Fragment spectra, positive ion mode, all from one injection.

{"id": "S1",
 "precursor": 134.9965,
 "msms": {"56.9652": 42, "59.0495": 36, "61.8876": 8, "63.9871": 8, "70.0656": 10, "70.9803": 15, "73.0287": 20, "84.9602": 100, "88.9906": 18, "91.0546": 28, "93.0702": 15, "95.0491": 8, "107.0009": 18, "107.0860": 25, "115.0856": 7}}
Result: Reads as metal adduct ion. Estimated probability 0.85. The spectrum may be mixed. RT 8.4 min. Collision energy 35.

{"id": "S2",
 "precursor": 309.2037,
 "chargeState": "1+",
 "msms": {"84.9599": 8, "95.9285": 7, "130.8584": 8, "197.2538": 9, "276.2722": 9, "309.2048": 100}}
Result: The ion is C16H30NaO4+. This ion alone may not settle the call. RT 8.5 min. Collision energy 35.

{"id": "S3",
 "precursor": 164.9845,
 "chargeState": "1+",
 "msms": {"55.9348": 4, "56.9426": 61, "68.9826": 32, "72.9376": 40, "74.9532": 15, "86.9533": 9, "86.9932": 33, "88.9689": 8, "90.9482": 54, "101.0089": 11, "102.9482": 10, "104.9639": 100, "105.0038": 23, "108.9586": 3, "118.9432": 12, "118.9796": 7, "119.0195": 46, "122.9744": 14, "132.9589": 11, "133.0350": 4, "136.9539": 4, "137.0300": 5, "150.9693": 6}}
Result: Reads as inorganic or metal-containing ion. Estimated probability 0.80. RT 8.5 min. Collision energy 35.

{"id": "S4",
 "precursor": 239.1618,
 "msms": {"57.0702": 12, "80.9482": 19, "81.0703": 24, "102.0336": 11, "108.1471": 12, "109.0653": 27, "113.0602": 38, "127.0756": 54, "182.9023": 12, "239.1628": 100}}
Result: Ranked ion formulas (unconfirmed): C12H24NaO3+ (score 0.12, explains 65%). Low-mass fragments fit 57.0702 C4H9+. The spectrum may be mixed. RT 8.5 min. Collision energy 35.

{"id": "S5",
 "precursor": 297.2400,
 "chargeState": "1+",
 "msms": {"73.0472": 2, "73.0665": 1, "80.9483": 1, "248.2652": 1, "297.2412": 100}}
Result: Reads as siloxane background ion. A better scan would help confirm this. Estimated probability 0.93. RT 8.5 min. Collision energy 35.

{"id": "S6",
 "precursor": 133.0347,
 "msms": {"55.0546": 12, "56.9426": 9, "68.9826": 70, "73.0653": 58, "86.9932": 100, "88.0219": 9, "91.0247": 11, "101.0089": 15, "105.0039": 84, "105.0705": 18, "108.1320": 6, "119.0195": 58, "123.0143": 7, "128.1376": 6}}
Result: Reads as magnesium adduct ion (MgC3H9O4+). Estimated probability 0.97. The spectrum may be mixed. RT 8.5 min. Collision energy 35.

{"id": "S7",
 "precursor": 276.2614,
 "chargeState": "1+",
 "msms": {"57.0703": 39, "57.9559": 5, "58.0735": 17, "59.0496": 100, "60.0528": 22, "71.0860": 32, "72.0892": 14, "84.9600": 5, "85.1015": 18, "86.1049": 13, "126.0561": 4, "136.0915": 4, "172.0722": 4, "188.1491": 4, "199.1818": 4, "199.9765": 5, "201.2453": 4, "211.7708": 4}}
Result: Likely formula C16H34O3 ([M+H]+, ion C16H35O3+). What was isolated is the M+1 isotope of that ion. Estimated probability 0.92. RT 8.5 min. Collision energy 35.

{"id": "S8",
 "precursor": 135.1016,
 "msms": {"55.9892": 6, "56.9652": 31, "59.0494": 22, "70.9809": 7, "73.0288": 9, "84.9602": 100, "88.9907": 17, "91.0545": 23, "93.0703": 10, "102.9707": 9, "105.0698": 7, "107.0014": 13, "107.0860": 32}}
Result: Main product ions: 73.0288 C3H5O2+, 59.0494 C3H7O+. Ion formula probably C6H15O3+. Some main peaks are unassigned, so the spectrum may be mixed. The spectrum may be mixed. RT 8.4 min. Collision energy 35.

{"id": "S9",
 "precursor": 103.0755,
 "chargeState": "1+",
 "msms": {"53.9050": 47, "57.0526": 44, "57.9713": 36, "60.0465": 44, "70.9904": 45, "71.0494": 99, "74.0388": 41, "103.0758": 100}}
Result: Likely formula C5H10O2 ([M+H]+, ion C5H11O2+). Some main peaks are unassigned, so the spectrum may be mixed. RT 8.4 min. Collision energy 35.

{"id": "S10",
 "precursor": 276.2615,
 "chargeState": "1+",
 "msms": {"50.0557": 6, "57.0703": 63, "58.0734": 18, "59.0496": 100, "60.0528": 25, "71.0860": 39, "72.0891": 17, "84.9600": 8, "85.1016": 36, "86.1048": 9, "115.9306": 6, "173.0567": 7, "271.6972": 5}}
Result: Likely formula C16H34O3 ([M+H]+, ion C16H35O3+). What was isolated is the M+1 isotope of that ion. Estimated probability 0.92. RT 8.4 min. Collision energy 35.

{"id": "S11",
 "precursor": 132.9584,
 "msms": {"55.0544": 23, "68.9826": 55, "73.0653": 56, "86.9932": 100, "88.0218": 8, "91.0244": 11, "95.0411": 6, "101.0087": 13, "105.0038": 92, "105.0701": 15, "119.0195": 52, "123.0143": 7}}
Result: No confident match or formula. RT 8.5 min. Collision energy 35.

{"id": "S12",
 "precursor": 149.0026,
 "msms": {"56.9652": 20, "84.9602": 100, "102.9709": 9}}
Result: Reads as inorganic or metal-containing ion. Estimated probability 0.80. The spectrum may be mixed. RT 8.5 min. Collision energy 35.

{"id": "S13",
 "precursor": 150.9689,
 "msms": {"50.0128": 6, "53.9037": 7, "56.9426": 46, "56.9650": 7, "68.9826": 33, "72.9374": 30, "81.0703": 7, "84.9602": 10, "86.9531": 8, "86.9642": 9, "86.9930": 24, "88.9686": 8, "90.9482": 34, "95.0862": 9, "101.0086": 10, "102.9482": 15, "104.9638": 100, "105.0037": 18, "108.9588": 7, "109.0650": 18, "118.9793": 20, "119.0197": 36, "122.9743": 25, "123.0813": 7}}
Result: Reads as iron adduct ion (FeC2H7O4+). Estimated probability 0.97. RT 8.5 min. Collision energy 35.

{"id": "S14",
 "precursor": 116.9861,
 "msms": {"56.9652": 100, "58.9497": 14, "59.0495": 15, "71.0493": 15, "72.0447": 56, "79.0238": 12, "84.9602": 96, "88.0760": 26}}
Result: Reads as inorganic or metal-containing ion. A better scan would help confirm this. Estimated probability 0.78. RT 8.4 min. Collision energy 35.

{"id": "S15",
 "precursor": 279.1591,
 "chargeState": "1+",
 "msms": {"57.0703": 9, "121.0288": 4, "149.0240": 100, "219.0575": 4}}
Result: Fragments: 149.0240 C8H5O3+, 57.0703 C4H9+. [M+H]+ of C16H22O4; probably Dibutyl phthalate, CCCCOC(=O)c1ccccc1C(=O)OCCCC or a near isomer. Estimated probability 0.82. RT 8.5 min. Collision energy 35.
Chance of each structure for C16H22O4 [M+H]+: Dibutyl phthalate, CCCCOC(=O)c1ccccc1C(=O)OCCCC 0.82 | Diisobutyl phthalate, CC(C)COC(=O)c1ccccc1C(=O)OCC(C)C 0.06 | something else 0.12

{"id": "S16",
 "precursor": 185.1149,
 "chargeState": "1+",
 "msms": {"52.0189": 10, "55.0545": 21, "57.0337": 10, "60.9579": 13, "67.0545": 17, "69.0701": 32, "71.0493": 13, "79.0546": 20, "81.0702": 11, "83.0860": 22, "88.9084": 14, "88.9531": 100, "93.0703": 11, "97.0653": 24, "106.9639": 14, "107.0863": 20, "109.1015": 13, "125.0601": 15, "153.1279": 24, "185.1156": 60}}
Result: Ion formula probably C8H18NaO3+. Estimated probability 0.64. RT 8.5 min. Collision energy 35.

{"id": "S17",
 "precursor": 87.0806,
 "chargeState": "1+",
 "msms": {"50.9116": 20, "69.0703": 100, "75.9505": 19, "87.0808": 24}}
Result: Likely formula C5H10O ([M+H]+, ion C5H11O+). Estimated probability 0.71. RT 8.4 min. Collision energy 35.
Chance of each structure for C5H10O [M+H]+: Cyclopentanol, OC1CCCC1 0.33 | 2-methyl-3-buten-2-ol, C=CC(C)(C)O 0.06 | 3-Methyl-3-buten-2-ol, (R)-, C=C(C)C(C)O 0.03 | something else 0.58

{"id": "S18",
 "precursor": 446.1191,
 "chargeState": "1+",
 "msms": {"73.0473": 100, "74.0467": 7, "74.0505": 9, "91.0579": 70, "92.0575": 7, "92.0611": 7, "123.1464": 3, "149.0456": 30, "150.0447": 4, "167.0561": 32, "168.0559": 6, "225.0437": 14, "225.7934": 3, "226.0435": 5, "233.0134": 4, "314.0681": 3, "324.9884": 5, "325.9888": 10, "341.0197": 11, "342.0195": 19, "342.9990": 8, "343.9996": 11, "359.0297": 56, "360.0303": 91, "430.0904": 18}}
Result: Reads as siloxane background ion. Estimated probability 0.95. RT 8.5 min. Collision energy 35.

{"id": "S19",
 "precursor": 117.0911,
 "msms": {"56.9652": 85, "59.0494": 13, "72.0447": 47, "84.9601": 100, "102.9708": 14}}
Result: Likely formula C6H12O2 ([M+H]+, ion C6H13O2+). Some main peaks are unassigned, so the spectrum may be mixed. The spectrum may be mixed. RT 8.5 min. Collision energy 35.

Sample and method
Sample origin: Vibrio cholerae
Instrument: Thermo Fusion Orbitrap
Sample metadata: method: rp pos; strain: N16961 background; material: bacterial cells
Project: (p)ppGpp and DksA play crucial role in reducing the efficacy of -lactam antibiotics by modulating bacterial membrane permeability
